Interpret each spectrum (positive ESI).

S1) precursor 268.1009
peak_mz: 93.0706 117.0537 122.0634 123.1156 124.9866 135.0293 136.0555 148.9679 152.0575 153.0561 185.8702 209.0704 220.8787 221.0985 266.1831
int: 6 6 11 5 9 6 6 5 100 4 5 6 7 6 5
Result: By mass alone: 117.0537 C5H9O3+, 93.0706 C7H9+. No confident formula. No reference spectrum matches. Retention 41 s.

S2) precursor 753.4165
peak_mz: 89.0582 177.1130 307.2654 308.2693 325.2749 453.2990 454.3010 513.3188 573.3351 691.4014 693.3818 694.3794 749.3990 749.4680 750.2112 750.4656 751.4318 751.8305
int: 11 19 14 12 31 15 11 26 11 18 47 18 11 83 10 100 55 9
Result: No confident formula. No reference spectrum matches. Retention 405 s.

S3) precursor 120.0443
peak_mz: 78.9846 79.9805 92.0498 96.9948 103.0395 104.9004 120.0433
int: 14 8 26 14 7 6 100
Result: Ion formula C7H6NO+; adduct and structure open. A better scan would help confirm this. Retention 137 s.

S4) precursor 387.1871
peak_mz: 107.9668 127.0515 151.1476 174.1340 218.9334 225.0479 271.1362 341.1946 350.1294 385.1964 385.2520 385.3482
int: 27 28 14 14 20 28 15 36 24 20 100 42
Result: By mass alone: 174.1340 C6H16N5O+, 151.1476 C11H19+. No confident formula. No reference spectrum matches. Retention 564 s.

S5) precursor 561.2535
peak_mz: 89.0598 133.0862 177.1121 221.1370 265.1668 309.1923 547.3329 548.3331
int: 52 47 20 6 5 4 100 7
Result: By mass alone: 89.0598 C4H9O2+. No confident formula. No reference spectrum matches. Retention 177 s.

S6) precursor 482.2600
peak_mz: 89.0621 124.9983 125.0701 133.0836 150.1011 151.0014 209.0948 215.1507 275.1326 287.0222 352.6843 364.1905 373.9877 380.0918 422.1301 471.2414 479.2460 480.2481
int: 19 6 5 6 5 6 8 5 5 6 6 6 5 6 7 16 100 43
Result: Best ion formula, uncertain: C21H40NO11+. The call may need more than this one scan. Much of the strong signal is not assigned to this ion. Retention 185 s.

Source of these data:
Sample origin: Homo sapiens
Instrument: maXis impact HD
Preparation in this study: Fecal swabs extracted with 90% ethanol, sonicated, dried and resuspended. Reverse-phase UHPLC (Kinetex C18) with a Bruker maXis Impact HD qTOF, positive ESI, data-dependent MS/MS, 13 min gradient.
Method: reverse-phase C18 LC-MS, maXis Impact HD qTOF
Material: stool (fecal swab)
Extract: 90% ethanol-water
Data set: American Gut Phase 1 - Metabolomics
Tags: human, stool, fecal, metabolome
Repository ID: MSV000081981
